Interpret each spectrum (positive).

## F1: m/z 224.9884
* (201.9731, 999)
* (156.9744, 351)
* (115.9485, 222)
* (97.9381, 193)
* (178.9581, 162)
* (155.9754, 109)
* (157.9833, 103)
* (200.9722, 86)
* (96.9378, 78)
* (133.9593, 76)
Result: Likely inorganic or metal-containing ion. Estimated probability 0.65. RT = 22.8 min

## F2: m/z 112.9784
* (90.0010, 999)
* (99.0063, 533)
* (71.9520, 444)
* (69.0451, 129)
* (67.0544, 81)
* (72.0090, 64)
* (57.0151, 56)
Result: No confident match or formula. RT = 23.9 min

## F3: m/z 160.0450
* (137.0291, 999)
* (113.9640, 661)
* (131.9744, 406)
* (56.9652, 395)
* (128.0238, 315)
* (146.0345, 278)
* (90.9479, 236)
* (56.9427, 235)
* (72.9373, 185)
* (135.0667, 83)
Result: Unassigned. RT = 5.2 min

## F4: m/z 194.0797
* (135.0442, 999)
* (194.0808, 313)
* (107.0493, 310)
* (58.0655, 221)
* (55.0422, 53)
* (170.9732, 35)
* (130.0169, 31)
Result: Fragments with one fitting formula: 107.0493 C7H7O+, 58.0655 C3H8N+. RT = 7.0 min

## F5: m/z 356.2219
* (277.1581, 999)
* (321.1848, 891) [C22H25O2+ loss of H2O + NH3]
* (303.1743, 848) [C22H23O+ loss of 2 H2O + NH3]
* (88.0760, 583) [C4H10NO+]
* (219.1178, 583)
* (356.2238, 496) [precursor]
* (139.1408, 467)
* (55.0544, 404) [C4H7+]
Result: Best ion formula, uncertain: C22H30NO3+. Estimated probability 0.50. RT = 17.2 min

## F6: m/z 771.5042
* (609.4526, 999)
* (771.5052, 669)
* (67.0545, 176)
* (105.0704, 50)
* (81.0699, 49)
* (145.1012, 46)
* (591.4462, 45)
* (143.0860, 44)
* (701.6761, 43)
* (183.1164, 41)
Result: Neutral losses: C6H10O5 to 609.4526. Fragments with one fitting formula: 67.0545 C5H7+. RT = 18.9 min

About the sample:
Organism: Camellia sinensis
MS platform: Thermo Q-Exactive Focus
Preparation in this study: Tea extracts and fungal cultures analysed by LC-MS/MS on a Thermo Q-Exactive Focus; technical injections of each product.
Factory: Hunan Baishaxi Tea Factory Co. Ltd
Time: 1 years storage
Material: dark tea leaves
Treatment: Dark brick tea
Data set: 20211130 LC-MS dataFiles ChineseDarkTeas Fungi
